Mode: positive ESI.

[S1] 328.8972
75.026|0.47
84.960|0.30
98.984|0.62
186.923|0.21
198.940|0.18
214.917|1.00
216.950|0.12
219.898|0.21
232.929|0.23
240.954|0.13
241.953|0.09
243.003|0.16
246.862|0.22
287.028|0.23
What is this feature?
Likely inorganic or metal-containing ion. Observed at 0.9 min.

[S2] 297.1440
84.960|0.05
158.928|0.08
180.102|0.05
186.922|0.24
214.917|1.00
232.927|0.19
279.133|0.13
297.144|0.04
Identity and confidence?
Best ion formula, uncertain: C14H21N2O5+. This scan alone may not settle the call. Much of the strong signal is not assigned to this ion. Observed at 1.1 min.

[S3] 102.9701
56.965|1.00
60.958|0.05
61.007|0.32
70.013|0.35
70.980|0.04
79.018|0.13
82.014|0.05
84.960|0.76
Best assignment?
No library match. Formula: undetermined. Precursor loses H2O to 84.960, CH2O2 to 56.965. Observed at 1.0 min.

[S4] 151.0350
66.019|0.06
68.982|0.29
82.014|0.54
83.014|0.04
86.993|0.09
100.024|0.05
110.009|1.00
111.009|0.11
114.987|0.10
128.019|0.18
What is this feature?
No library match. Tentative formulas, best first: C3H7N2O5+, score 0.21. Observed at 1.0 min.

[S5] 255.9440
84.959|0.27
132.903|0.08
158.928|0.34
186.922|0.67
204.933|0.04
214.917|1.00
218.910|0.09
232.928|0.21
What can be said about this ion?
Likely inorganic or metal-containing ion. Observed at 1.1 min.

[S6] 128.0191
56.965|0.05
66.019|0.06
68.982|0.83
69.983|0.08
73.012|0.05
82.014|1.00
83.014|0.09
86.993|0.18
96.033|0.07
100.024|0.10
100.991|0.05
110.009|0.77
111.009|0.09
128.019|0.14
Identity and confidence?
Probably not a sample metabolite as such: magnesium adduct ion, MgC3H6NO3+. Observed at 0.9 min.

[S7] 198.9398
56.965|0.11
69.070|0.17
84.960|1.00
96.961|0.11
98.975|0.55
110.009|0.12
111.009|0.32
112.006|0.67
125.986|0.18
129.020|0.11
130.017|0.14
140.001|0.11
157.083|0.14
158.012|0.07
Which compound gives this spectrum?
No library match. Formula: undetermined. Observed at 1.0 min.

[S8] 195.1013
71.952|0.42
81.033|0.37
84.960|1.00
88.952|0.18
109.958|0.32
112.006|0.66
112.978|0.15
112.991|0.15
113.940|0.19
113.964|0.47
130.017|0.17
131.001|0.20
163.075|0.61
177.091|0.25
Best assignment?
Ion C11H15O3+, likely [M+H]+ of C11H14O3; structure open. Much of the strong signal is not assigned to this ion. Observed at 1.1 min.

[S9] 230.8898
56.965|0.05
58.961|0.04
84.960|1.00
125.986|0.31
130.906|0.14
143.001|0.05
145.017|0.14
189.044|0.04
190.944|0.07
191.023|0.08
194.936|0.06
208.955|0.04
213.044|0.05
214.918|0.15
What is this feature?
Likely inorganic or metal-containing ion. This scan alone may not settle the call. Observed at 1.0 min.

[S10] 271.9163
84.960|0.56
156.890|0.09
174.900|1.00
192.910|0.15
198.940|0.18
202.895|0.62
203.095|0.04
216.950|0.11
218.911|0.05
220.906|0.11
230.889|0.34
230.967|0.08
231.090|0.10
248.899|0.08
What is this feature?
Likely inorganic or metal-containing ion. Observed at 1.1 min.

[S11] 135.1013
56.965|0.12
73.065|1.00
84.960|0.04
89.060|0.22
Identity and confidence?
[M+H]+ of C6H14O3, probably 2-(2-Ethoxyethoxy)ethanol, CCOCCOCCO. Class: Organooxygen compounds. Observed at 1.1 min.
Chance of each structure for C6H14O3 [M+H]+: 2-(2-Ethoxyethoxy)ethanol, CCOCCOCCO, p=0.80; none of these, p=0.20
Assigned peaks: 73.065 C4H9O+; 89.060 C4H9O2+

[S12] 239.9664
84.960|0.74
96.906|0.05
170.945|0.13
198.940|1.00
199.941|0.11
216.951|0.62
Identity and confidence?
Likely inorganic or metal-containing ion. Observed at 1.0 min.

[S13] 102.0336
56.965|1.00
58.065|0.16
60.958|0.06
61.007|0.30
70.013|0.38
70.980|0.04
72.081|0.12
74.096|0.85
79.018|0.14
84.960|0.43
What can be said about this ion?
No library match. Formula: undetermined. Observed at 1.1 min.

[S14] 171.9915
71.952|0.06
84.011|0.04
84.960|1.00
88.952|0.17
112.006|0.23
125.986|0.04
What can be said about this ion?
Likely inorganic or metal-containing ion. Observed at 1.0 min.

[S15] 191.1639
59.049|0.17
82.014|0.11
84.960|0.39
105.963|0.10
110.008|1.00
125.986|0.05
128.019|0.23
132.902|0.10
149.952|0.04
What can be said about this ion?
Composition C10H23O3+; not identified further. This scan alone may not settle the call. Much of the strong signal is not assigned to this ion. Observed at 1.1 min.

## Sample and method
Organisms in the study include: Aspergillaceae sp., Meruliaceae sp.
MS platform: Q Exactive Plus
Preparation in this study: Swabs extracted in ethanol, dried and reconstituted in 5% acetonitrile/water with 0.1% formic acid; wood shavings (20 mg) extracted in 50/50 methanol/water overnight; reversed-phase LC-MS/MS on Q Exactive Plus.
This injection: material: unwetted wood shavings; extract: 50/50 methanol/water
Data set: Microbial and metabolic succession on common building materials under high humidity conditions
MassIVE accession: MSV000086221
